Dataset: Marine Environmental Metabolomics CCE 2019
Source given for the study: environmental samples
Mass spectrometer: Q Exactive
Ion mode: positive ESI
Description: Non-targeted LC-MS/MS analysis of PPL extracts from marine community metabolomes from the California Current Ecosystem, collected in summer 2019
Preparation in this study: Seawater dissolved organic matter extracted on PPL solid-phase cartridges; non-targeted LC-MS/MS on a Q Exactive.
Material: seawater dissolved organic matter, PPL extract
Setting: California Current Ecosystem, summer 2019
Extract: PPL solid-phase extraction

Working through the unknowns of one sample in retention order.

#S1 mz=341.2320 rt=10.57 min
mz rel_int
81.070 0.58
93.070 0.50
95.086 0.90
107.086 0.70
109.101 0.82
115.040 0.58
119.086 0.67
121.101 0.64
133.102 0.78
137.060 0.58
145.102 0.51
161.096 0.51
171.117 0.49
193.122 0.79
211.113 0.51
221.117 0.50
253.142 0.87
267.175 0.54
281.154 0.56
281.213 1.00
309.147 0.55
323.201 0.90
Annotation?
Ion C19H33O5+, likely [M+H]+ of C19H32O5; structure open.
Peaks:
  81.070 C6H9+
  93.070 C7H9+
  95.086 C7H11+
  107.086 C8H11+
  109.101 C8H13+
  115.040 C5H7O3+
  119.086 C9H11+
  121.101 C9H13+
  133.102 C10H13+
  137.060 C8H9O2+
  161.096 C11H13O+ (C8H20O4 lost)
  171.117 C13H15+ (C6H18O5 lost)

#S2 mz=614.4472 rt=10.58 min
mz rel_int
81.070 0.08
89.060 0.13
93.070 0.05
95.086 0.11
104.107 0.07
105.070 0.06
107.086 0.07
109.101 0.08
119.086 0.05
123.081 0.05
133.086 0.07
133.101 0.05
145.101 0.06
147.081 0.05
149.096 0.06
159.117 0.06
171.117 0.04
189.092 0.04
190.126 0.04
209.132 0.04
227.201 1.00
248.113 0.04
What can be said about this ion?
Likely CCCCCCCCCCCC(=O)OCCOCCOCCOCCOCCOCCOCCOCCOCCO or a close isomer (C30H60O11, [M+NH4]+).
Candidates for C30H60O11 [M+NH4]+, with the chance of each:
  0.73 CCCCCCCCCCCC(=O)OCCOCCOCCOCCOCCOCCOCCOCCOCCO
  0.27 not listed
Peaks:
  81.070 C6H9+
  89.060 C4H9O2+
  93.070 C7H9+
  95.086 C7H11+
  105.070 C8H9+
  107.086 C8H11+
  109.101 C8H13+
  119.086 C9H11+
  123.081 C8H11O+
  133.086 C6H13O3+
  133.101 C10H13+
  147.081 C10H11O+
  149.096 C10H13O+
  159.117 C12H15+
  171.117 C13H15+
  189.092 C12H13O2+
  227.201 C14H27O2+
  248.113 C10H18NO6+

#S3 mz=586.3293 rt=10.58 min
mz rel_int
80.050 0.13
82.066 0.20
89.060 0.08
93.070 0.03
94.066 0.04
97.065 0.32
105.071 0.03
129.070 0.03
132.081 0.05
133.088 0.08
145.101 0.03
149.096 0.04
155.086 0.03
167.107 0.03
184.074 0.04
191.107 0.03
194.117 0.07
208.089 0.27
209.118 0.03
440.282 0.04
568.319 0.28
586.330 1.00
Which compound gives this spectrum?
Fragments with one fitting formula: 167.107 C10H15O2+, 155.086 C12H11+, 149.096 C10H13O+, 132.081 C9H10N+, 129.070 C10H9+, 97.065 C6H9O+, 94.066 C6H8N+, 93.070 C7H9+, 89.060 C4H9O2+, 82.066 C5H8N+, 80.050 C5H6N+. Commonly read as 89.060 (polyethylene glycol unit), though other structures fit.

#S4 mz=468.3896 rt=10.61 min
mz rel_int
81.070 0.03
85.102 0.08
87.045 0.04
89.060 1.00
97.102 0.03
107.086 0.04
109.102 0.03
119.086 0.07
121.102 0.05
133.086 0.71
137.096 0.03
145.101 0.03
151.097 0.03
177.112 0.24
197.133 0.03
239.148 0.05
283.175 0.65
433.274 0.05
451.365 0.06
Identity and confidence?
Ion C24H54NO7+, likely [M+NH4]+ of C24H50O7; structure open. Likely class: Organooxygen compounds.
Candidates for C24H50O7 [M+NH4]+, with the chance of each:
  0.38 Hexaethylene glycol monododecyl ether, CCCCCCCCCCCCOCCOCCOCCOCCOCCOCCO
  0.05 CCCCCCCCCCC(C)OCCOCCOCCOCCOCCOCCO (in silico)
  0.57 not listed
Peaks:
  85.102 C6H13+
  87.045 C4H7O2+
  119.086 C9H11+
  121.102 C9H13+
  283.175 C12H27O7+ (C12H27N lost)
  451.365 C24H51O7+ (NH3 lost)

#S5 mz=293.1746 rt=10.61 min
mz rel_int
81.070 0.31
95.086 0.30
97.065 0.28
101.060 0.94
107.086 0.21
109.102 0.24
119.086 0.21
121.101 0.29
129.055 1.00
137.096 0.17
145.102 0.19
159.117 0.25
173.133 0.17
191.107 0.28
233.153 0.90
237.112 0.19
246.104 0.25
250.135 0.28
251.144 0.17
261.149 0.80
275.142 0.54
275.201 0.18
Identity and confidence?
Ion C17H25O4+, likely [M+H]+ of C17H24O4; structure open.
Peaks:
  81.070 C6H9+
  95.086 C7H11+ (C10H14O4 lost)
  97.065 C6H9O+ (C11H16O3 lost)
  101.060 C5H9O2+ (C12H16O2 lost)
  107.086 C8H11+ (C9H14O4 lost)
  109.102 C8H13+ (C9H12O4 lost)
  119.086 C9H11+ (C8H14O4 lost)
  121.101 C9H13+ (C8H12O4 lost)
  129.055 C6H9O3+ (C11H16O lost)
  137.096 C9H13O+ (C8H12O3 lost)
  159.117 C12H15+ (C5H10O4 lost)
  173.133 C13H17+ (C4H8O4 lost)
  191.107 C12H15O2+ (C5H10O2 lost)
  237.112 C13H17O4+ (C4H8 lost)
  261.149 C16H21O3+ (CH4O lost)

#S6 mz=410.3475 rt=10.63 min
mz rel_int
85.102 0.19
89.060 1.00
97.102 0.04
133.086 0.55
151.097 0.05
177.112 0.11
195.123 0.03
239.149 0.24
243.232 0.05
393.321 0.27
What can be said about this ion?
Tentatively 2-[2-[2-[2-(2-undecoxyethoxy)ethoxy]ethoxy]ethoxy]ethanol, CCCCCCCCCCCOCCOCCOCCOCCOCCO or a related isomer (C21H44O6, [M+NH4]+). Likely class: Organooxygen compounds.
Candidates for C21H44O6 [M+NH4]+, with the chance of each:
  0.66 2-[2-[2-[2-(2-undecoxyethoxy)ethoxy]ethoxy]ethoxy]ethanol, CCCCCCCCCCCOCCOCCOCCOCCOCCO
  0.05 CC(C)CCCCCCCCOCCOCCOCCOCCOCCO
  0.29 not listed
Peaks:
  85.102 C6H13+
  97.102 C7H13+
  151.097 C6H15O4+
  239.149 C10H23O6+ (C11H25N lost)
  393.321 C21H45O6+ (NH3 lost)

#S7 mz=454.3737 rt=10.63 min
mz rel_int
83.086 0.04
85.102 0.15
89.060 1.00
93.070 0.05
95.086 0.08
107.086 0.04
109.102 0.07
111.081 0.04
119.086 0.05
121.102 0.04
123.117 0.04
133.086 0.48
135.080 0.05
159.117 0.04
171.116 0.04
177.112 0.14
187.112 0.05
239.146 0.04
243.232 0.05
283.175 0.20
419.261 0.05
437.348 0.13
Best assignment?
Tentatively CCCCCCCCCCCOCCOCCOCCOCCOCCOCCO or a related isomer (C23H48O7, [M+NH4]+). Likely class: Organooxygen compounds.
Candidates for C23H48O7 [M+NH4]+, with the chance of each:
  0.63 CCCCCCCCCCCOCCOCCOCCOCCOCCOCCO
  0.37 not listed
Peaks:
  83.086 C6H11+
  85.102 C6H13+
  89.060 C4H9O2+
  93.070 C7H9+
  95.086 C7H11+
  107.086 C8H11+
  109.102 C8H13+
  119.086 C9H11+
  121.102 C9H13+
  123.117 C9H15+
  133.086 C6H13O3+
  135.080 C9H11O+
  159.117 C12H15+
  177.112 C8H17O4+
  187.112 C13H15O+
  243.232 C15H31O2+
  283.175 C12H27O7+ (C11H25N lost)
  437.348 C23H49O7+ (NH3 lost)

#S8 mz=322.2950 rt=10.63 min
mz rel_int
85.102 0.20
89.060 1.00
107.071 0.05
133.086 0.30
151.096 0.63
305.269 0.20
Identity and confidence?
Tentatively 2-[2-(2-undecoxyethoxy)ethoxy]ethanol, CCCCCCCCCCCOCCOCCOCCO or a related isomer (C17H36O4, [M+NH4]+). Likely class: Organooxygen compounds.
Candidates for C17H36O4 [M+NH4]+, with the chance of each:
  0.69 2-[2-(2-undecoxyethoxy)ethoxy]ethanol, CCCCCCCCCCCOCCOCCOCCO
  0.07 2-[2-[2-(9-methyldecoxy)ethoxy]ethoxy]ethanol, CC(C)CCCCCCCCOCCOCCOCCO
  0.24 not listed
Peaks:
  85.102 C6H13+
  107.071 C4H11O3+
  151.096 C6H15O4+ (C11H25N lost)

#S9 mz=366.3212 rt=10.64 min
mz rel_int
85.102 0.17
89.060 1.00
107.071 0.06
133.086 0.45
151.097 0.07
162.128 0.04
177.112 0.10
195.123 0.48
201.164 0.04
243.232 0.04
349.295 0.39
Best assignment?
Tentatively 2-[2-[2-(2-undecoxyethoxy)ethoxy]ethoxy]ethanol, CCCCCCCCCCCOCCOCCOCCOCCO or a related isomer (C19H40O5, [M+NH4]+). Likely class: Organooxygen compounds.
Candidates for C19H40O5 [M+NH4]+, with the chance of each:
  0.27 2-[2-[2-(2-undecoxyethoxy)ethoxy]ethoxy]ethanol, CCCCCCCCCCCOCCOCCOCCOCCO
  0.73 not listed
Peaks:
  85.102 C6H13+
  107.071 C4H11O3+
  151.097 C6H15O4+
  195.123 C8H19O5+ (C11H25N lost)
  201.164 C15H21+ (C4H23NO5 lost)
  349.295 C19H41O5+ (NH3 lost)

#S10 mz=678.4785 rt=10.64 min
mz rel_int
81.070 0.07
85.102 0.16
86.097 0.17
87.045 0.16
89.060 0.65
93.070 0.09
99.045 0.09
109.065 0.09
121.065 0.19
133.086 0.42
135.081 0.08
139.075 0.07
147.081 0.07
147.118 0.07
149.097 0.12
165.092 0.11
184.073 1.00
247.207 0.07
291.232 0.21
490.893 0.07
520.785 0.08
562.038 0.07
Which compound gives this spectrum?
Fragments with one fitting formula: 165.092 C10H13O2+, 149.097 C10H13O+, 147.118 C11H15+, 135.081 C9H11O+, 133.086 C6H13O3+, 121.065 C8H9O+, 109.065 C7H9O+, 99.045 C5H7O2+, 93.070 C7H9+, 89.060 C4H9O2+, 87.045 C4H7O2+, 86.097 C5H12N+, 85.102 C6H13+, 81.070 C6H9+. Commonly read as 133.086 (polyethylene glycol unit), 89.060 (polyethylene glycol unit), though other structures fit.

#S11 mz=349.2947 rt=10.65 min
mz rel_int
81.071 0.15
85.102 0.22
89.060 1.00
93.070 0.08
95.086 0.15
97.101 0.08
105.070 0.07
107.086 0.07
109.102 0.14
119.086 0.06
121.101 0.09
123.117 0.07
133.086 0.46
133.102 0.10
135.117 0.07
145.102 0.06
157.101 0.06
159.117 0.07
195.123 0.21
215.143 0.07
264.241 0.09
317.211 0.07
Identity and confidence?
Tentatively 2-[2-[2-(2-undecoxyethoxy)ethoxy]ethoxy]ethanol, CCCCCCCCCCCOCCOCCOCCOCCO or a related isomer (C19H40O5, [M+H]+). Likely class: Organooxygen compounds.
Candidates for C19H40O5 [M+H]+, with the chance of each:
  0.52 2-[2-[2-(2-undecoxyethoxy)ethoxy]ethoxy]ethanol, CCCCCCCCCCCOCCOCCOCCOCCO
  0.05 2-[2-[2-[2-(3-methyldecoxy)ethoxy]ethoxy]ethoxy]ethanol, CCCCCCCC(C)CCOCCOCCOCCOCCO
  0.43 not listed
Peaks:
  81.071 C6H9+
  85.102 C6H13+
  93.070 C7H9+
  95.086 C7H11+
  97.101 C7H13+
  105.070 C8H9+
  107.086 C8H11+
  109.102 C8H13+
  119.086 C9H11+
  121.101 C9H13+
  123.117 C9H15+
  133.102 C10H13+
  135.117 C10H15+
  159.117 C12H15+ (C7H26O5 lost)
  195.123 C8H19O5+ (C11H22 lost)

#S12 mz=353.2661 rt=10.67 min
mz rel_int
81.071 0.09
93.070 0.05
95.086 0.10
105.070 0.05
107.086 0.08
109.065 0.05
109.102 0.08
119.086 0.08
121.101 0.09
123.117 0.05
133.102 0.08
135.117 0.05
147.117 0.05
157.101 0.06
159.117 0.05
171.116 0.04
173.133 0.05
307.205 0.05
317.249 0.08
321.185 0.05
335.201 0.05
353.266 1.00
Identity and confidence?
A weak lead: MG 16:0, C19H38O4, [M+Na]+. Another ion of the same compound would help confirm this.
Peaks:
  81.071 C6H9+
  93.070 C7H9+
  95.086 C7H11+
  105.070 C8H9+
  107.086 C8H11+
  109.065 C7H9O+
  109.102 C8H13+
  119.086 C9H11+
  121.101 C9H13+
  123.117 C9H15+
  133.102 C10H13+
  135.117 C10H15+
  147.117 C11H15+
  159.117 C12H15+ (C7H23NaO4 lost)
  173.133 C13H17+ (C6H21NaO4 lost)
  353.266 C19H38NaO4+ (precursor)

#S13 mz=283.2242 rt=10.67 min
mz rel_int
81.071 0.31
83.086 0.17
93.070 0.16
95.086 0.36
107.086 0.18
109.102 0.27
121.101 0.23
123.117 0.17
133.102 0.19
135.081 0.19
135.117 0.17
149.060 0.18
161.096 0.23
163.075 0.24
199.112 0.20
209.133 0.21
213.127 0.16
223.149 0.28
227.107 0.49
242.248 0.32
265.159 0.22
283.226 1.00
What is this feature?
The ion is C15H32NaO3+. Another ion of the same compound would help confirm this.

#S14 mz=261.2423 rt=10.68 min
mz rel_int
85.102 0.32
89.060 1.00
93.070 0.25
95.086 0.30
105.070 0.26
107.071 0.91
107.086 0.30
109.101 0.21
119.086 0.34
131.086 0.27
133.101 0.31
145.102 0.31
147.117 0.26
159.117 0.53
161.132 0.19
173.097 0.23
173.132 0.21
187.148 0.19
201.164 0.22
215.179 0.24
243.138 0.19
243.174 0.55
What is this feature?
Ion C15H33O3+, likely [M+H]+ of C15H32O3; structure open.

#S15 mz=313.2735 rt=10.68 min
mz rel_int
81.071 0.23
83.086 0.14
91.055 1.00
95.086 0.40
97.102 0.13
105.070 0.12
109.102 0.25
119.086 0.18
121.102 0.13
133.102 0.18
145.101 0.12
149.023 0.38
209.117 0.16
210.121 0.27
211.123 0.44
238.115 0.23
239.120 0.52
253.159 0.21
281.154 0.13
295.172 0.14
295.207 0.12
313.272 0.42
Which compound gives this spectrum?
Ion C19H37O3+, likely [M+H]+ of C19H36O3; structure open.
Peaks:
  81.071 C6H9+
  83.086 C6H11+
  91.055 C7H7+
  95.086 C7H11+
  97.102 C7H13+
  105.070 C8H9+
  109.102 C8H13+
  119.086 C9H11+ (C10H26O3 lost)
  121.102 C9H13+ (C10H24O3 lost)
  133.102 C10H13+ (C9H24O3 lost)
  313.272 C19H37O3+ (precursor)

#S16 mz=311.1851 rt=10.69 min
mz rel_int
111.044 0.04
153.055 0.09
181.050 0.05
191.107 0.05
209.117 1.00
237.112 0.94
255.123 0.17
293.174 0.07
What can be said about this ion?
Ion C17H27O5+, likely [M+H]+ of C17H26O5; structure open.
Peaks:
  153.055 C8H9O3+ (C9H18O2 lost)
  181.050 C9H9O4+ (C8H18O lost)
  191.107 C12H15O2+ (C5H12O3 lost)
  209.117 C12H17O3+ (C5H10O2 lost)
  237.112 C13H17O4+ (C4H10O lost)
  255.123 C13H19O5+ (C4H8 lost)

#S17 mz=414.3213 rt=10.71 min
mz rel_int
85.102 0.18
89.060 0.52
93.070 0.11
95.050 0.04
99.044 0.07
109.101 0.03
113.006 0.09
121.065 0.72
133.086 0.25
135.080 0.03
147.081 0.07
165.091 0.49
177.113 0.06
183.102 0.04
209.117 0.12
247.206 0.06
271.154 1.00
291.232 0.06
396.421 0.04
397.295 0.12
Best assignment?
Ion C23H44NO5+, likely [M+NH4]+ of C23H40O5; structure open.
Candidates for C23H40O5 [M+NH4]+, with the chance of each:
  0.30 CCCCCCC(C)(C)c1ccc(OCCOCCOCCOCCO)cc1
  0.70 not listed
Peaks:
  85.102 C6H13+
  93.070 C7H9+
  95.050 C6H7O+
  99.044 C5H7O2+
  121.065 C8H9O+
  147.081 C10H11O+
  165.091 C10H13O2+
  271.154 C14H23O5+ (C9H21N lost)

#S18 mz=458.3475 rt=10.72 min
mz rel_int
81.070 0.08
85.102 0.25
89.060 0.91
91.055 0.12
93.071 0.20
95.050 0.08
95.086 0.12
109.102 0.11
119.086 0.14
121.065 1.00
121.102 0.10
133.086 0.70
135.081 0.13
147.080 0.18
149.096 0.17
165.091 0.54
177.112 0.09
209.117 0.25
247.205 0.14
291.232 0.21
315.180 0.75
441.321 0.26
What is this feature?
Tentatively CCCCCCCCCc1ccc(OCCOCCOCCOCCOCCO)cc1 or a related isomer (C25H44O6, [M+NH4]+). Likely class: Benzene and substituted derivatives.
Candidates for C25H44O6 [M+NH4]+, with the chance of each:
  0.28 CCCCCCC(C)(C)c1ccc(OCCOCCOCCOCCOCCO)cc1
  0.14 CCCCCCCCCc1ccc(OCCOCCOCCOCCOCCO)cc1
  0.58 not listed
Peaks:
  81.070 C6H9+
  85.102 C6H13+
  91.055 C7H7+
  93.071 C7H9+
  95.050 C6H7O+
  95.086 C7H11+
  109.102 C8H13+
  119.086 C9H11+
  121.065 C8H9O+
  121.102 C9H13+
  135.081 C9H11O+
  147.080 C10H11O+
  149.096 C10H13O+
  165.091 C10H13O2+
  441.321 C25H45O6+ (NH3 lost)

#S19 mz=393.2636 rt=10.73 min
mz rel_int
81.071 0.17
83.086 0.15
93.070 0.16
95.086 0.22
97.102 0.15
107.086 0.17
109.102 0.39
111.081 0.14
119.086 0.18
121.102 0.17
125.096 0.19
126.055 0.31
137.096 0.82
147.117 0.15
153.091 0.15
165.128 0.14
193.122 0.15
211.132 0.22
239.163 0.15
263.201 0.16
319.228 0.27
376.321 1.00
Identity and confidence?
Fragments with one fitting formula: 165.128 C11H17O+, 147.117 C11H15+, 137.096 C9H13O+, 126.055 C6H8NO2+, 125.096 C8H13O+, 121.102 C9H13+, 119.086 C9H11+, 111.081 C7H11O+, 109.102 C8H13+, 107.086 C8H11+, 97.102 C7H13+, 95.086 C7H11+, 93.070 C7H9+, 83.086 C6H11+, 81.071 C6H9+.

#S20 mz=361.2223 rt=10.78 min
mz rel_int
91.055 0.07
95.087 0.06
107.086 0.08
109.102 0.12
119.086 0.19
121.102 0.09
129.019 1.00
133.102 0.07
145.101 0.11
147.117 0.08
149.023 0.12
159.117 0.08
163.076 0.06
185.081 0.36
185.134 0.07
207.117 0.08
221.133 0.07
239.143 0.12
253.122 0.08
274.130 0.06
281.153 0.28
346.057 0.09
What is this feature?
Ion C18H33O7+, likely [M+H]+ of C18H32O7; structure open. This scan alone may not settle the call.
Peaks:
  91.055 C7H7+
  95.087 C7H11+
  107.086 C8H11+
  109.102 C8H13+
  119.086 C9H11+
  121.102 C9H13+
  129.019 C5H5O4+
  133.102 C10H13+
  147.117 C11H15+
  149.023 C8H5O3+
  159.117 C12H15+
  163.076 C10H11O2+ (C8H22O5 lost)
  185.081 C9H13O4+ (C9H20O3 lost)

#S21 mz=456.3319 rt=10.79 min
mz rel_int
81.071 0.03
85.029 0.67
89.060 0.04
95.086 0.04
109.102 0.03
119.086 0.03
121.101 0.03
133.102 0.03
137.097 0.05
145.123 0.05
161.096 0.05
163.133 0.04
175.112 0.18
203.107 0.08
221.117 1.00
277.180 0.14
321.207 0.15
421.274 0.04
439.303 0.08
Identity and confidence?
Tentative composition C25H46NO6+.
Peaks:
  85.029 C4H5O2+
  95.086 C7H11+
  137.097 C9H13O+
  145.123 C8H17O2+
  161.096 C11H13O+
  163.133 C8H19O3+
  175.112 C12H15O+
  203.107 C13H15O2+
  221.117 C13H17O3+

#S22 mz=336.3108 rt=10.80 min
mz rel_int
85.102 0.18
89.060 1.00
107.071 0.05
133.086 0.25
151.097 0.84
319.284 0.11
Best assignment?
Likely Triethylene Glycol Monododecyl Ether, CCCCCCCCCCCCOCCOCCOCCO or a close isomer (C18H38O4, [M+NH4]+). Likely class: Organooxygen compounds.
Candidates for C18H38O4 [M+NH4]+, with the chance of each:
  0.72 Triethylene Glycol Monododecyl Ether, CCCCCCCCCCCCOCCOCCOCCO
  0.06 2-[2-[2-(10-methylundecoxy)ethoxy]ethoxy]ethanol, CC(C)CCCCCCCCCOCCOCCOCCO
  0.05 2-[2-[2-(3-methylundecoxy)ethoxy]ethoxy]ethanol, CCCCCCCCC(C)CCOCCOCCOCCO
  0.04 2-[2-[2-(9-methylundecoxy)ethoxy]ethoxy]ethanol, CCC(C)CCCCCCCCOCCOCCOCCO
  0.03 2-[2-[2-(5-methylundecoxy)ethoxy]ethoxy]ethanol, CCCCCCC(C)CCCCOCCOCCOCCO
  0.10 not listed
Peaks:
  85.102 C6H13+
  107.071 C4H11O3+
  151.097 C6H15O4+ (C12H27N lost)
  319.284 C18H39O4+ (NH3 lost)
